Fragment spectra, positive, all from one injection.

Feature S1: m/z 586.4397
strong (>30%): 418.2486 [C24H37NO3P+] 474.3137 [C28H45NO3P+] 475.3174 530.3736 [C32H53NO3P+ loss of C4H8]
medium (5-30%): 190.0938 306.1242 324.2088 362.1879 [C20H29NO3P+] 419.2500 476.3257 [C28H47NO3P+] 531.3752 586.4392 [C36H61NO3P+ precursor]
weak (<5%): 147.1139 178.1195 213.1599 277.1455 302.7561 322.0071 339.8146 363.1914 584.5261 584.6035
Result: Likely formula C36H60NO3P ([M+H]+, ion C36H61NO3P+). Likely class: Benzene and substituted derivatives. (p = 0.79). It comes off at 706 s.
Ranked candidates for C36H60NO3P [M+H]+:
  CCCCN(CCCC)P(=O)(Oc1ccc(C(C)(C)C)cc1C(C)(C)C)Oc1ccc(C(C)(C)C)cc1C(C)(C)C (in silico) (0.11)
  CC(C)(C)c1cc(C(C)(C)C)c(OP(N)(=O)Oc2c(C(C)(C)C)cc(C(C)(C)C)cc2C(C)(C)C)c(C(C)(C)C)c1 (in silico) (0.03)
  not listed (0.86)

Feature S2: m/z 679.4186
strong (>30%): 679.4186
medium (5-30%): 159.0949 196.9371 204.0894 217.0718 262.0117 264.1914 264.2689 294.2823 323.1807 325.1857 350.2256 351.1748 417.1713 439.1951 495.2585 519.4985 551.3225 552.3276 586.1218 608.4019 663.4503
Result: Tentative composition C39H60NaO8+. This ion alone may not settle the call. It comes off at 510 s.

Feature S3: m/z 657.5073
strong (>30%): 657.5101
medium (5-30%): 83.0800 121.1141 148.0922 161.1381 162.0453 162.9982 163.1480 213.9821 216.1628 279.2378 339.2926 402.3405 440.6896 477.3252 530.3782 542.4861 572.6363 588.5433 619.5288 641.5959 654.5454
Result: Tentative composition C39H70NaO6+. This ion alone may not settle the call. It comes off at 708 s.

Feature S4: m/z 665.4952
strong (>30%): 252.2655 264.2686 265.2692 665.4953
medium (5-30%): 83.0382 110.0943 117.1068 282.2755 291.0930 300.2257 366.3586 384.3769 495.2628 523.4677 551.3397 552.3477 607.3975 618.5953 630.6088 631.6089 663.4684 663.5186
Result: Tentative composition C35H71NO8P+. What was isolated is the M+1 isotope of that ion. It comes off at 566 s.

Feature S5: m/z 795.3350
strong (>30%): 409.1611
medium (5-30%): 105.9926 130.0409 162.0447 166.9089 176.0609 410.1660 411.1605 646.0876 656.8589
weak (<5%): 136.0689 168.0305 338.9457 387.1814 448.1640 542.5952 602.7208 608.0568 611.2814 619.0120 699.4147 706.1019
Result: Tentative composition C44H52NaO12+. This ion alone may not settle the call. (p = 0.62). It comes off at 341 s.

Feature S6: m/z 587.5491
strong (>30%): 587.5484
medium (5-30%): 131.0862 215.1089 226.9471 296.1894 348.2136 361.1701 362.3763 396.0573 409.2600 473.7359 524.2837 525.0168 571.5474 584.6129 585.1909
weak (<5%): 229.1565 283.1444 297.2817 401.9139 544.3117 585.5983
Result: Tentative composition C36H72N2NaO2+. This ion alone may not settle the call. It comes off at 651 s.

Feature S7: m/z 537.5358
strong (>30%): 282.2773 [C18H36NO+]
medium (5-30%): 95.0775 119.0790 146.0907 212.2288 264.2693 [C18H34N+] 266.2928 268.2655 274.2766 281.2913 283.2805 284.2787 299.3039 [C18H39N2O+] 300.3051 348.3240 363.7806 366.1769 439.4124 441.2352 463.3649 477.2543 499.2734
Result: Likely formula C34H68N2O2 ([M+H]+, ion C34H69N2O2+). Likely class: Fatty Acyls. (p = 0.75). It comes off at 631 s.
Ranked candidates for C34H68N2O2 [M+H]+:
  N-[2-(hexadecanoylamino)ethyl]hexadecanamide, CCCCCCCCCCCCCCCC(=O)NCCNC(=O)CCCCCCCCCCCCCCC (0.38)
  2-hexyl-N-[2-(2-hexyldecanoylamino)ethyl]decanamide, CCCCCCCCC(CCCCCC)C(=O)NCCNC(=O)C(CCCCCC)CCCCCCCC (0.05)
  not listed (0.57)

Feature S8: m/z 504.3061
strong (>30%): 195.0031 341.3021 [C21H41O3+] 461.2647 [C21H43NaO7P+ loss of C2H5N] 462.2660
medium (5-30%): 97.0982 111.1102 120.9600 133.0825 135.0020 176.0503 197.0265 197.1130 [C9H18NaO3+] 260.1297 318.1262 332.2163 342.3073 381.2938 [C21H42NaO4+] 386.1026 395.1936 441.9617 443.2529 [C21H41NaO6P+ loss of C2H7NO] 444.2589
Result: A weak lead: LPE 18:0, C23H48NO7P, [M+Na]+. (p = 0.60). It comes off at 441 s.

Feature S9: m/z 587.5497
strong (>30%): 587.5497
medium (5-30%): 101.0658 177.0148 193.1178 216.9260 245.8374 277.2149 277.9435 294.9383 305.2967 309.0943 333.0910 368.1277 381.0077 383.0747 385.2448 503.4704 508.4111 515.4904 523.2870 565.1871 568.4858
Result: Composition C36H72N2NaO2+; not identified further. This ion alone may not settle the call. It comes off at 692 s.

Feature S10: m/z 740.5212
strong (>30%): 184.0711 603.5336 [C39H71O4+]
medium (5-30%): 95.0815 99.0692 120.9623 146.9793 147.0125 163.1121 [C11H15O+] 164.0086 185.0715 263.2358 [C18H31O+] 308.2997 313.2661 542.4856 577.5140 [C37H69O4+] 599.5020 [C39H67O4+] 600.4904 601.5123 666.4859 682.4922 725.5391 737.4795
Result: Tentative composition C41H75NO8P+. Likely class: Glycerophospholipids. (p = 0.75). It comes off at 606 s.

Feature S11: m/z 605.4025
strong (>30%): 225.0740 605.4022 [C33H58NaO8+ precursor]
medium (5-30%): 95.0737 151.0718 [C7H12NaO2+] 161.0564 [C8H10NaO2+] 179.0661 [C8H12NaO3+] 189.0577 207.0613 [C9H12NaO4+] 208.0680 226.0796 408.4353 431.1638 433.2547 [C23H38NaO6+] 489.3156 [C27H46NaO6+] 490.3169 493.2757 [C25H42NaO8+] 494.2762 513.3574 545.3790 [C31H54NaO6+ loss of C2H4O2] 546.3811 602.4622 603.4443
Result: Tentative composition C33H58NaO8+. (p = 0.63). It comes off at 618 s.

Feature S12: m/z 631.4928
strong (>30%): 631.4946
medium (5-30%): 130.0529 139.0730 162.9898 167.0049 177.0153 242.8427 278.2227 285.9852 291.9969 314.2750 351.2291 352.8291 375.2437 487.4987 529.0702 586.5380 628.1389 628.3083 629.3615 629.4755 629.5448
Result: Tentative composition C39H67O6+. A better scan would help confirm this. It comes off at 696 s.

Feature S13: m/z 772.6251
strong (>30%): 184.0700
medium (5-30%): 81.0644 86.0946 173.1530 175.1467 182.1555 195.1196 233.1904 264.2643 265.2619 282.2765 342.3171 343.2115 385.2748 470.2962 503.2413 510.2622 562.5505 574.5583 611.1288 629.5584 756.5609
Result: Composition C44H87NO7P+; not identified further. A better scan would help confirm this. It comes off at 468 s.

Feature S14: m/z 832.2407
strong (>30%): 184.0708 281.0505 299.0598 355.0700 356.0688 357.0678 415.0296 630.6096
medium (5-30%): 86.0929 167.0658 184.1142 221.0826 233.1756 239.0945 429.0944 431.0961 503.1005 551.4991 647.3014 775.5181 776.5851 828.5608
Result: Unassigned. It comes off at 631 s.

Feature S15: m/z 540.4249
strong (>30%): 283.2615 [C18H35O2+] 340.3205 [C21H42NO2+]
medium (5-30%): 79.0491 101.0156 104.0997 122.9869 123.1137 128.1036 133.0779 162.0497 169.1170 174.0776 184.0699 265.2716 283.1633 284.2669 323.2950 [C21H39O2+] 341.3232 342.3222 366.3337 [C23H44NO2+] 495.3925 540.4238 [C31H58NO6+ precursor]
Result: Tentative composition C31H58NO6+. A better scan would help confirm this. (p = 0.82). It comes off at 467 s.

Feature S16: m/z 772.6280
strong (>30%): 184.0712
medium (5-30%): 133.0850 185.0763 195.0062 253.2710 264.2634 265.2754 282.2745 283.2877 294.3340 328.3801 341.1566 514.3666 [C28H53NO5P+] 516.9983 562.5655 574.5520 [C38H72NO2+] 575.5583 578.5294 [C33H73NO4P+] 652.3944 690.2043 724.4854 754.6217
Result: Likely formula C44H86NO7P ([M+H]+, ion C44H87NO7P+). A better scan would help confirm this. (p = 0.73). It comes off at 475 s.

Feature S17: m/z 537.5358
strong (>30%): 281.2928 [C18H37N2+] 282.2787 [C18H36NO+] 283.2826
medium (5-30%): 284.2830 299.3059 [C18H39N2O+] 310.3158 497.3518
weak (<5%): 91.8853 95.0806 122.1005 126.0530 184.0796 184.8734 198.1364 227.1027 264.2682 284.0494 293.1999 311.3116 364.1719 437.1910 535.4205
Result: Tentatively N-[2-(hexadecanoylamino)ethyl]hexadecanamide, CCCCCCCCCCCCCCCC(=O)NCCNC(=O)CCCCCCCCCCCCCCC or a related isomer (C34H68N2O2, [M+H]+). Likely class: Fatty Acyls. (p = 0.68). It comes off at 636 s.
Ranked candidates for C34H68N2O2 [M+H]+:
  N-[2-(hexadecanoylamino)ethyl]hexadecanamide, CCCCCCCCCCCCCCCC(=O)NCCNC(=O)CCCCCCCCCCCCCCC (0.68)
  not listed (0.32)

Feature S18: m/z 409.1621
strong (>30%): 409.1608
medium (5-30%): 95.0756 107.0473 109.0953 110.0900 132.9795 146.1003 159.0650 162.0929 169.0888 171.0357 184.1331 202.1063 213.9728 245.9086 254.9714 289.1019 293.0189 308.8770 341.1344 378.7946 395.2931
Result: Tentative composition C22H26NaO6+. A better scan would help confirm this. It comes off at 338 s.

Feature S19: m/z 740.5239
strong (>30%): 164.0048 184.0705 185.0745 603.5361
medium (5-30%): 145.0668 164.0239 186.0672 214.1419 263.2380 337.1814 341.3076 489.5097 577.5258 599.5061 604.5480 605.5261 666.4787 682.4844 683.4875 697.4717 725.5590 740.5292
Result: Tentative composition C41H75NO8P+. It comes off at 589 s.

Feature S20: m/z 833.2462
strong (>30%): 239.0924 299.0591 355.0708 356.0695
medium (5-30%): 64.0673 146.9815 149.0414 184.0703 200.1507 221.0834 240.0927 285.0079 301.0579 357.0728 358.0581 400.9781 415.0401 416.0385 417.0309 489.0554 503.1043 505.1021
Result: Reads as siloxane background ion. A better scan would help confirm this. (p = 0.92). It comes off at 653 s.

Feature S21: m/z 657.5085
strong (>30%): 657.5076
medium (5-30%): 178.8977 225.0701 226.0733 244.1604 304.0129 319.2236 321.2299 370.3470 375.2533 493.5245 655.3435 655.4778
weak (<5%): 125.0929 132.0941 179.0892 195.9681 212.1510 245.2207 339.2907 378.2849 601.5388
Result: Tentative composition C39H70NaO6+. This ion alone may not settle the call. It comes off at 709 s.

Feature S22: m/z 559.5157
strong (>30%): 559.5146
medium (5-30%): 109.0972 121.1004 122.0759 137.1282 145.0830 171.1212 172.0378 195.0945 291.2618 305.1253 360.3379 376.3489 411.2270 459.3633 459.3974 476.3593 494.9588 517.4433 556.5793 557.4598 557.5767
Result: Composition C34H68N2NaO2+; not identified further. This ion alone may not settle the call. It comes off at 661 s.

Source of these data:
Organism listed for the study: Homo sapiens
Acquired on: maXis
Study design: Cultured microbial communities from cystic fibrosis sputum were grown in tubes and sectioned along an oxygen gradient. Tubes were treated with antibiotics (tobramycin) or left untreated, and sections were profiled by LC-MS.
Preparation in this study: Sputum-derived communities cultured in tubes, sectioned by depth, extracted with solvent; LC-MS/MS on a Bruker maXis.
Material: sputum culture section
Treatment: tobramycin
Data set: 3D WinCF Tubes
